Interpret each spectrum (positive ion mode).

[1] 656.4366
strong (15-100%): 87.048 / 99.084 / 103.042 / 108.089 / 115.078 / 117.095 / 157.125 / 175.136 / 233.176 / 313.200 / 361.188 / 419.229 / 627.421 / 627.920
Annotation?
Not annotated. RT 479 s.

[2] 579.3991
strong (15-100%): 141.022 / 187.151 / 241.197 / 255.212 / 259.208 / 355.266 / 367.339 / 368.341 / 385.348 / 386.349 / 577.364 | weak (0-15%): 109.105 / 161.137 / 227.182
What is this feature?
No confident match or formula. RT 417 s.

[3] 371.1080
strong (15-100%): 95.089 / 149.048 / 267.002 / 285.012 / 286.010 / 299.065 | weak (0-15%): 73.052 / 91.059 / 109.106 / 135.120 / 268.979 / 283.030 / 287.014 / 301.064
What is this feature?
Likely siloxane background ion. RT 511 s.

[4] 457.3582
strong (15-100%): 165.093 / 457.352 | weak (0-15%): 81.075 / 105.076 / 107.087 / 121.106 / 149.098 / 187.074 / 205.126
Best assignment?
Best ion formula, uncertain: C26H49O6+. This scan alone may not settle the call. RT 486 s.
Chance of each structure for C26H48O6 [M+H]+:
10% CCCCCCCCCCCCCCCC(=O)OC(CCCCCCC(=O)O)CC(=O)O (in silico)
90% none of these
Fragment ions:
107.087 = C8H11+
149.098 = C10H13O+
165.093 = C10H13O2+
457.352 = C26H49O6+ precursor

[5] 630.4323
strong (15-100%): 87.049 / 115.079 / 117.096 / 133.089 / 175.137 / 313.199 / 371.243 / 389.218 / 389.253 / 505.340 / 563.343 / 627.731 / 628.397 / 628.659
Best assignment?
Likely siloxane background ion. This scan alone may not settle the call. RT 540 s.

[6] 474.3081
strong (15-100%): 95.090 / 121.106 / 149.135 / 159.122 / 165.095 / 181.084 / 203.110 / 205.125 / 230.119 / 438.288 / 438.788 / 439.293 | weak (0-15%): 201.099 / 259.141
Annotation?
Neutral losses: 2 H2O to 438.288. RT 428 s.

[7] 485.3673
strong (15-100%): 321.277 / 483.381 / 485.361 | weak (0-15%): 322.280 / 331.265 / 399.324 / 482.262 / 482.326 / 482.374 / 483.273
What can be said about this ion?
Best ion formula, uncertain: C29H50NaO4+. This ion alone may not settle the call. Much of the strong signal is not assigned to this ion. RT 490 s.

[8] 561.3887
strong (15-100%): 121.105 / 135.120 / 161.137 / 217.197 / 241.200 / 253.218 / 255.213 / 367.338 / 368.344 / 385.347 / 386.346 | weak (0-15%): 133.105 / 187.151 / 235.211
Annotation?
Not annotated. RT 416 s.

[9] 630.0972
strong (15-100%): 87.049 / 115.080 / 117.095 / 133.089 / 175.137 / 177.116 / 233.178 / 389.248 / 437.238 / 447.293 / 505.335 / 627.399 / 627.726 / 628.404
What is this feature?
Likely siloxane background ion. This scan alone may not settle the call. RT 542 s.

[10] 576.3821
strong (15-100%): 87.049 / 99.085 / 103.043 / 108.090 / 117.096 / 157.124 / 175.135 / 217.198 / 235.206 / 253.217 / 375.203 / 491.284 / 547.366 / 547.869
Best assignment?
Unknown. RT 457 s.

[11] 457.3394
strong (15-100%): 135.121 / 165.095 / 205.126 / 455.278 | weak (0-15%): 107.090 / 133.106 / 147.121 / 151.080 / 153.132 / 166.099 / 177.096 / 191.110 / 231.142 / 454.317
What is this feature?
Best ion formula, uncertain: C23H45N4O5+. This spectrum alone may not be enough to confirm it. Much of the strong signal is not assigned to this ion. RT 418 s.

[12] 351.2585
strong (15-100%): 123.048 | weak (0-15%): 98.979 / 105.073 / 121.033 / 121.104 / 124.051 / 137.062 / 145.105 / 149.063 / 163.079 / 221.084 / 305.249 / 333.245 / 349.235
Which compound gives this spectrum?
Formula candidates: C18H39O4S+, score 0.36. RT 398 s.

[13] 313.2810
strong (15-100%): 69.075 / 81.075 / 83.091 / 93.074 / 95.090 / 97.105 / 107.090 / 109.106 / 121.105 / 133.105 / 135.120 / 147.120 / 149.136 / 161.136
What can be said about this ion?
Unassigned. RT 465 s.

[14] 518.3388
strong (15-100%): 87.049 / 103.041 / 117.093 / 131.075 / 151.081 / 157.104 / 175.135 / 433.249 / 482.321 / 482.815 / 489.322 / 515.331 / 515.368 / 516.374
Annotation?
Neutral losses: 2 H2O to 482.321. RT 428 s.

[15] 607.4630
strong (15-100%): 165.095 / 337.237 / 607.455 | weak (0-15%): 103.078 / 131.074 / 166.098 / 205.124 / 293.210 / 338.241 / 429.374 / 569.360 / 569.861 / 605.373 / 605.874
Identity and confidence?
Best ion formula, uncertain: C34H64NaO7+. This scan alone may not settle the call. RT 450 s.

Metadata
Organism or sample type: Mus musculus
MS platform: impact
Study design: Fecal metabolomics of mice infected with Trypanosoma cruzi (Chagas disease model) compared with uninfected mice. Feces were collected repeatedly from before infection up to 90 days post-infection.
Sample metadata: treatment: uninfected control; latitude and longitude as deposited: 32.84 N, 117.26 W; infection phase: post; time: day 14 post-infection; extract: 50% methanol; material: feces; health: healthy; method: LC-MS C18 positive ESI, maXis Impact
